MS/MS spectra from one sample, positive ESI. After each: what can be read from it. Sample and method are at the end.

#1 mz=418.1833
pic 297.150 / 100 C19H21O3+; pic 298.151 / 28; pic 354.167 / 25 C18H26O7+•; pic 251.144 / 21 C18H19O+; pic 143.052 / 20; pic 372.179 / 13; pic 400.174 / 7; pic 355.174 / 6; pic 232.066 / 6; pic 145.063 / 5; pic 308.169 / 5; pic 299.155 / 5; pic 326.167 / 4; pic 252.151 / 4; pic 185.096 / 4; pic 331.214 / 4; pic 308.066 / 4; pic 157.109 / 3; pic 147.118 / 3; pic 225.058 / 3; pic 392.189 / 3; pic 280.168 / 3; pic 197.093 / 3; pic 144.055 / 3; pic 271.126 / 3; pic 146.028 / 3; pic 249.073 / 3; pic 203.060 / 3; pic 277.137 / 3; pic 251.890 / 3; pic 143.129 / 3; pic 244.165 / 3; pic 207.051 / 3; pic 228.117 / 3; pic 291.110 / 3; pic 239.040 / 3
ID: Tentative composition C22H28NO7+. A better scan would help confirm this. Retention time: 235 s.

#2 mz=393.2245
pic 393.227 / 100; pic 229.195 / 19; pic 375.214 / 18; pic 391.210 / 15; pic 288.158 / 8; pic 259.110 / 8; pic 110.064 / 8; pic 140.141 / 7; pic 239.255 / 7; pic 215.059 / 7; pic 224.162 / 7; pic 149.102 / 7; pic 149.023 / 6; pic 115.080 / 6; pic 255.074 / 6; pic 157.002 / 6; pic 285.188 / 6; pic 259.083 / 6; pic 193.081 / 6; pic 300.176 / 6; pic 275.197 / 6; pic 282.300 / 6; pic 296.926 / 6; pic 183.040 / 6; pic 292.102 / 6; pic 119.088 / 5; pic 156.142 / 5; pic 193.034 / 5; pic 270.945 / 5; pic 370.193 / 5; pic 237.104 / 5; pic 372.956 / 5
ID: Tentative composition C20H34NaO6+. Retention time: 245 s.

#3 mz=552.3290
pic 184.075 / 100 C5H15NO4P+; pic 104.112 / 16; pic 424.208 / 13; pic 256.094 / 6 C8H19NO6P+; pic 312.120 / 5 C11H23NO7P+; pic 299.113 / 3; pic 185.079 / 3; pic 222.088 / 3; pic 518.328 / 3; pic 425.215 / 3
ID: A weak lead: LPC 18:2;O2, C26H50NO9P, [M+H]+. Retention time: 303 s.

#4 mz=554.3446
pic 184.074 / 100 C5H15NO4P+; pic 104.112 / 19; pic 312.123 / 13 C11H23NO7P+; pic 247.091 / 10; pic 424.216 / 8; pic 238.084 / 8 C8H17NO5P+; pic 217.075 / 7; pic 536.342 / 6; pic 185.076 / 6; pic 213.009 / 6; pic 520.378 / 6; pic 225.982 / 6; pic 326.131 / 5; pic 475.381 / 5; pic 105.114 / 5; pic 184.046 / 5; pic 238.053 / 5; pic 291.149 / 5; pic 191.061 / 5; pic 230.167 / 5; pic 372.258 / 5 C23H34NO3+; pic 153.095 / 5; pic 181.025 / 4; pic 211.061 / 4 C10H11O5+; pic 408.201 / 4; pic 259.091 / 4; pic 258.109 / 4; pic 230.053 / 4; pic 241.064 / 4 C11H14O4P+; pic 284.085 / 4; pic 398.231 / 4 C17H37NO7P+; pic 492.308 / 4; pic 427.858 / 4; pic 201.086 / 4; pic 219.087 / 4; pic 237.103 / 4
ID: A weak lead: PC 18:0;O, C26H52NO9P, [M+H]+. Retention time: 316 s.

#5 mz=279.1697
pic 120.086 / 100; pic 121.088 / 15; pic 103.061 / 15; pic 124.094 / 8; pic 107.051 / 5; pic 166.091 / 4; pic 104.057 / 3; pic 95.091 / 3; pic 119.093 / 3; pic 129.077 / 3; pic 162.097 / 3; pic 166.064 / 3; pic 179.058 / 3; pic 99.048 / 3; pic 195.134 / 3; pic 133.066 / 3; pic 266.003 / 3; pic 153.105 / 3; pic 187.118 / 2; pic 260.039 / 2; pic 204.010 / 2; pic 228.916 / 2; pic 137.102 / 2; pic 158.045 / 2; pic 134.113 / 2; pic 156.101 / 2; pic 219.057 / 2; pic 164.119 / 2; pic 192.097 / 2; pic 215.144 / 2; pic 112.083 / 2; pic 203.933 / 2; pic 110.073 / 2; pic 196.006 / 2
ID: Ion C15H23N2O3+, likely [M+H]+ of C15H22N2O3; structure open. Some main peaks are unassigned, so the spectrum may be mixed. Retention time: 173 s.

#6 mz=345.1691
pic 217.087 / 100 C13H13O3+; pic 218.088 / 22; pic 177.056 / 21 C10H9O3+; pic 243.104 / 18 C15H15O3+; pic 253.158 / 16; pic 229.087 / 14 C14H13O3+; pic 157.103 / 14 C12H13+; pic 145.067 / 8; pic 299.161 / 7; pic 235.148 / 6 C18H19+; pic 345.171 / 5 precursor; pic 203.106 / 5; pic 171.083 / 4; pic 107.091 / 4; pic 281.160 / 4; pic 271.170 / 4; pic 211.071 / 3; pic 281.151 / 3; pic 177.095 / 3; pic 161.058 / 3; pic 254.166 / 3; pic 181.116 / 3; pic 197.098 / 2; pic 119.089 / 2; pic 195.106 / 2; pic 244.105 / 2; pic 217.238 / 2; pic 128.061 / 2; pic 111.088 / 2; pic 95.095 / 2; pic 231.100 / 2
ID: Ion C20H25O5+, likely [M+H]+ of C20H24O5; structure open. Class: Prenol lipids. A better scan would help confirm this. Retention time: 273 s.
Candidates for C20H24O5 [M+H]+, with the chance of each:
- CC(C(=O)O)c1ccc2c(c1)C(=O)CC1C(C)(C(=O)O)CCCC21C (in silico): 12%
- CC1(C(=O)O)CCCC2(C)C3=C(CCC12)C(=O)C1=C(CC3)C(=O)OC1: 5%
- something else: 83%

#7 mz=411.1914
pic 177.058 / 100 C13H7N+•; pic 145.030 / 70 C9H5O2+; pic 147.046 / 62 C9H7O2+; pic 235.147 / 15 C13H19N2O2+; pic 218.117 / 14 C13H16NO2+; pic 178.063 / 12; pic 148.053 / 10; pic 175.116 / 9; pic 365.913 / 9; pic 277.109 / 7 C15H17O5+; pic 115.087 / 7 C5H11N2O+; pic 241.124 / 7 C16H17O2+; pic 171.111 / 7; pic 341.236 / 7; pic 140.067 / 6; pic 233.067 / 6; pic 184.129 / 6; pic 299.188 / 6; pic 191.027 / 6; pic 200.119 / 6; pic 296.035 / 6; pic 318.020 / 6; pic 199.153 / 6; pic 217.068 / 6 C16H9O+; pic 231.139 / 5 C15H19O2+; pic 327.165 / 5; pic 123.013 / 5; pic 166.164 / 5; pic 283.933 / 5; pic 196.907 / 5; pic 196.945 / 5; pic 266.091 / 5; pic 273.002 / 5; pic 117.036 / 5; pic 254.145 / 5; pic 332.188 / 5
ID: Ion C23H27N2O5+, likely [M+H]+ of C23H26N2O5; structure open. Class: Cinnamic acids and derivatives. Retention time: 225 s.
Candidates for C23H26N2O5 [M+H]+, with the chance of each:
- COc1cc(C=CC(=O)NCCCCNC(=O)C=Cc2ccc(O)cc2)ccc1O: 38%
- something else: 62%

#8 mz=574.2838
pic 216.126 / 100 C10H18NO4+; pic 360.163 / 63; pic 159.066 / 52 C7H11O4+; pic 123.119 / 21; pic 217.122 / 15; pic 361.165 / 14; pic 145.050 / 11 C6H9O4+; pic 235.128 / 10; pic 386.190 / 10; pic 108.096 / 8; pic 572.027 / 8; pic 373.175 / 8; pic 172.134 / 8 C9H18NO2+; pic 202.110 / 8; pic 571.268 / 7; pic 255.043 / 7; pic 400.023 / 7; pic 123.081 / 7 C8H11O+; pic 181.091 / 6; pic 260.874 / 6; pic 355.078 / 6; pic 161.010 / 6; pic 115.040 / 6 C5H7O3+; pic 333.202 / 6; pic 385.243 / 6 C17H37O9+; pic 102.095 / 5; pic 446.223 / 5 C17H36NO12+; pic 328.179 / 5 C16H26NO6+
ID: Tentative composition C27H44NO12+. A better scan would help confirm this. Retention time: 227 s.

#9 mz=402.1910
pic 299.165 / 100 C19H23O3+; pic 145.068 / 56; pic 253.159 / 28 C18H21O+; pic 147.082 / 23 C10H11O+; pic 300.166 / 18; pic 327.154 / 12; pic 241.094 / 8; pic 159.049 / 6; pic 199.083 / 6; pic 328.160 / 5; pic 133.976 / 5; pic 238.136 / 5; pic 143.091 / 5; pic 339.222 / 4; pic 281.158 / 4; pic 191.075 / 3; pic 301.164 / 3; pic 115.973 / 3; pic 254.167 / 3; pic 132.059 / 3; pic 185.096 / 3; pic 206.108 / 3; pic 211.080 / 3; pic 366.852 / 3; pic 210.930 / 3; pic 123.050 / 3; pic 119.088 / 3; pic 144.092 / 3; pic 187.040 / 3; pic 202.101 / 3; pic 97.075 / 3; pic 225.117 / 3; pic 200.985 / 3; pic 387.171 / 3; pic 331.034 / 3; pic 374.118 / 3
ID: Tentative composition C22H28NO6+. A better scan would help confirm this. Retention time: 248 s.

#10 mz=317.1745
pic 189.092 / 100 C12H13O2+; pic 171.084 / 25; pic 201.091 / 15 C13H13O2+; pic 215.108 / 14 C14H15O2+; pic 209.134 / 9 C16H17+; pic 157.067 / 9 C11H9O+; pic 190.095 / 7; pic 143.090 / 6; pic 161.097 / 5 C11H13O+; pic 145.068 / 5; pic 227.139 / 5; pic 172.087 / 4; pic 147.086 / 4; pic 191.100 / 4; pic 175.079 / 4; pic 131.094 / 3; pic 128.062 / 3; pic 133.070 / 3; pic 202.097 / 3; pic 158.072 / 3; pic 272.172 / 3; pic 155.086 / 2; pic 145.105 / 2; pic 167.091 / 2; pic 183.116 / 2; pic 253.160 / 2; pic 157.106 / 2; pic 129.074 / 2; pic 117.077 / 2
ID: Ion C19H25O4+, likely [M+H]+ of C19H24O4; structure open. A better scan would help confirm this. Retention time: 262 s.

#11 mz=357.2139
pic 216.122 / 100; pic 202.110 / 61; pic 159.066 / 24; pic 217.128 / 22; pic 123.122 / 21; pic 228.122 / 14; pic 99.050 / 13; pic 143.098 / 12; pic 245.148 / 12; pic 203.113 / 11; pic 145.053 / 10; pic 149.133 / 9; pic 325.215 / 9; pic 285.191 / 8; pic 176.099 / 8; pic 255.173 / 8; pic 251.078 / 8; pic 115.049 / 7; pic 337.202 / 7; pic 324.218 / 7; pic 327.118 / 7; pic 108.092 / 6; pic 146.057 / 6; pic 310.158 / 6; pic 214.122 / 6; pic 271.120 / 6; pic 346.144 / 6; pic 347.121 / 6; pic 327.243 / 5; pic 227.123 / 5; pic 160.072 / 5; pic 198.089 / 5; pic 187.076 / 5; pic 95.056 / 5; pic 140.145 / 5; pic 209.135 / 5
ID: Fragments with one fitting formula: 149.133 C11H17+, 140.145 C9H18N+. No confident formula. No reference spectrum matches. Retention time: 202 s.

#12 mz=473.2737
pic 213.127 / 100 C13H15N3+•; pic 116.076 / 29; pic 120.084 / 17; pic 233.168 / 17; pic 214.127 / 11; pic 260.109 / 10 C18H14NO+; pic 215.141 / 10 C10H19N2O3+; pic 454.454 / 9; pic 214.154 / 8; pic 199.183 / 8 C11H23N2O+; pic 155.084 / 7 C7H11N2O2+; pic 137.080 / 7; pic 212.147 / 7; pic 263.086 / 6; pic 299.106 / 6 C16H15N2O4+; pic 307.163 / 6; pic 216.121 / 6; pic 273.082 / 6; pic 429.099 / 6; pic 204.183 / 6; pic 236.079 / 6; pic 127.093 / 6; pic 143.090 / 6; pic 311.174 / 6 C14H23N4O4+; pic 187.116 / 5; pic 202.051 / 5 C11H8NO3+; pic 272.909 / 5; pic 210.025 / 5; pic 211.146 / 5 C11H19N2O2+; pic 413.184 / 5; pic 173.061 / 5 C11H9O2+; pic 321.105 / 5; pic 130.894 / 5; pic 140.072 / 5 C7H10NO2+; pic 146.102 / 5; pic 156.083 / 5 C11H10N+
ID: Tentative composition C25H37N4O5+. A better scan would help confirm this. Retention time: 182 s.
Candidates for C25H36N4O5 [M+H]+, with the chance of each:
- Ile-Phe-Pro-Pro, CCC(C)C(N)C(=O)NC(Cc1ccccc1)C(=O)N1CCCC1C(=O)N1CCCC1C(=O)O: 12%
- CC(C)CC(NC(=O)C(N)Cc1ccccc1)C(=O)N1CCCC1C(=O)N1CCCC1C(=O)O (in silico): 3%
- something else: 85%

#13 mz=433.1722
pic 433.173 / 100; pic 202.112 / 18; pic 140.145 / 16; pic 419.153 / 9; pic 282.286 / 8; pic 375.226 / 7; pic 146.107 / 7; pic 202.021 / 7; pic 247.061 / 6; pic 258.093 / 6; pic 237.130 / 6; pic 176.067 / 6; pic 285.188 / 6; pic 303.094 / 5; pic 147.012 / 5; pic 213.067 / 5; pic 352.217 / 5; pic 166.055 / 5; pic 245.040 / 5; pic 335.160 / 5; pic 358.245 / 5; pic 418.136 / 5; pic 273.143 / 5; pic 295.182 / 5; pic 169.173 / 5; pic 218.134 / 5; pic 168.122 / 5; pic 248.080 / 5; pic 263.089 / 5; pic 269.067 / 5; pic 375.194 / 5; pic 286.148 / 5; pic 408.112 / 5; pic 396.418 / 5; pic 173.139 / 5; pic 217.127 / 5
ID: Fragments with one fitting formula: 173.139 C7H17N4O+, 140.145 C9H18N+. No confident formula. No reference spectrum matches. Retention time: 219 s.

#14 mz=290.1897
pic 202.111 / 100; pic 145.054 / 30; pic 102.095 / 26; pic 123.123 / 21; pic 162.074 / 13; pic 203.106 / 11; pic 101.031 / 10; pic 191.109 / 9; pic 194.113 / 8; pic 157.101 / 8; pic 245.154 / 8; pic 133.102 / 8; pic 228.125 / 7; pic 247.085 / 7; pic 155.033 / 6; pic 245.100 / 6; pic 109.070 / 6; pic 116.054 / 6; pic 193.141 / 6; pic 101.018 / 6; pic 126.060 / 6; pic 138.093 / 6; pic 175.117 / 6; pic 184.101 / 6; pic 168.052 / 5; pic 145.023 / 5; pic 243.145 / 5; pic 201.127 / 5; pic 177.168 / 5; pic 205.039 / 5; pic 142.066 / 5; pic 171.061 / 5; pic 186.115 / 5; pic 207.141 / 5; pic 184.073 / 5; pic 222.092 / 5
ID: Fragments with one fitting formula: 142.066 C10H8N+, 133.102 C10H13+. No confident formula. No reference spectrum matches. Retention time: 205 s.

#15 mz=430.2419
pic 216.124 / 100 C10H18NO4+; pic 159.068 / 30 C10H9NO+•; pic 123.121 / 11; pic 217.128 / 11; pic 115.046 / 8; pic 242.139 / 7 C12H20NO4+; pic 102.097 / 6; pic 430.245 / 3 precursor; pic 99.047 / 3; pic 176.095 / 3; pic 395.408 / 2
ID: Likely COC(=O)CCC(=O)OCCN1C(C)(C)CC(OC(=O)CCC(=O)OC)CC1(C)C (C21H35NO8, [M+H]+). Class: Carboxylic acids and derivatives. Retention time: 196 s.
Candidates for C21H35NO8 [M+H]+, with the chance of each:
- COC(=O)CCC(=O)OCCN1C(C)(C)CC(OC(=O)CCC(=O)OC)CC1(C)C: 77%
- something else: 23%

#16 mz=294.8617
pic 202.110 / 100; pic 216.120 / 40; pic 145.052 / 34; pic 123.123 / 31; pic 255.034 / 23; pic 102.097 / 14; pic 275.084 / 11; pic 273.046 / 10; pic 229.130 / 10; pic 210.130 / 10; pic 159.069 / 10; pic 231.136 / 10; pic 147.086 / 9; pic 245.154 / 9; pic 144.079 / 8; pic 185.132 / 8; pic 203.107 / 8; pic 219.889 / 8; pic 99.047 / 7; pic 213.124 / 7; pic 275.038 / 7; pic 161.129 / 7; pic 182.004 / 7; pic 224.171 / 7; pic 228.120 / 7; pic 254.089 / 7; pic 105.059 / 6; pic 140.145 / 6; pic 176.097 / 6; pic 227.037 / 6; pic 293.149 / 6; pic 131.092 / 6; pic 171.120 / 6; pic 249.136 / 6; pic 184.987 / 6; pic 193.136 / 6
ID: No confident formula. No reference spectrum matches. Retention time: 218 s.

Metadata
Mass spectrometer: impact
This injection: run type: blank
Data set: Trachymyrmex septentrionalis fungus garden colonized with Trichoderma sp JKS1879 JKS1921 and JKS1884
Keywords: Fungus garden, Trichoderma
